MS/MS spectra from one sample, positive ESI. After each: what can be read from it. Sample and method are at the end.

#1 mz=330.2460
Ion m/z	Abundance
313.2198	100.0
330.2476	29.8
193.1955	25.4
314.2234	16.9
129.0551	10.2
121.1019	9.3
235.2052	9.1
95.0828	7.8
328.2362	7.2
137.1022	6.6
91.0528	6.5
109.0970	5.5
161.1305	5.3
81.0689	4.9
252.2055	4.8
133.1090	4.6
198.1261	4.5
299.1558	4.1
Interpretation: Fragment formulas: 313.2198 C18H33O2S+, 235.2052 C16H27O+, 193.1955 C14H25+, 121.1019 C9H13+. Best ion formula, uncertain: C18H36NO2S+. Estimated probability 0.76. Elutes at 382 s.

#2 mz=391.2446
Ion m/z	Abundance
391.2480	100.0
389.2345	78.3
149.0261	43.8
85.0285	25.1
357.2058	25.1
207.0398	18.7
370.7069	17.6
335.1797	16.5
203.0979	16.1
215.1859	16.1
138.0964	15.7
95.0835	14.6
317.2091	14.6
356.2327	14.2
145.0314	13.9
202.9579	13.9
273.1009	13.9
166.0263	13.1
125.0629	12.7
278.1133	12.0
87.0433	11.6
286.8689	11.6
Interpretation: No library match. No formula scored well. Low-mass fragments fit 85.0285 C4H5O2+. Elutes at 380 s.

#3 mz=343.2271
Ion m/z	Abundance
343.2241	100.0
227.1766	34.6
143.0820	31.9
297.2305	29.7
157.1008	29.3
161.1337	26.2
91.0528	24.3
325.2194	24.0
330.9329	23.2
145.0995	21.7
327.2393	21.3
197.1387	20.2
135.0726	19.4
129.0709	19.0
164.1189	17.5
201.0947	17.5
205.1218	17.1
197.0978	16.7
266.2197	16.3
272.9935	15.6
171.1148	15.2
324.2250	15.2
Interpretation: Peaks explained: 205.1218 C13H17O2+, 157.1008 C12H13+. Best ion formula, uncertain: C22H31O3+. Much of the strong signal is not assigned to this ion. Elutes at 382 s.

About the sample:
Organism or sample type: Homo sapiens
Acquired on: maXis 4G
Preparation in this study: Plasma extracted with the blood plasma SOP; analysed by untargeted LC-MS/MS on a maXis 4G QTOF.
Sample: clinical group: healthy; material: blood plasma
Project: Nobel twin study blood plasma
Accession: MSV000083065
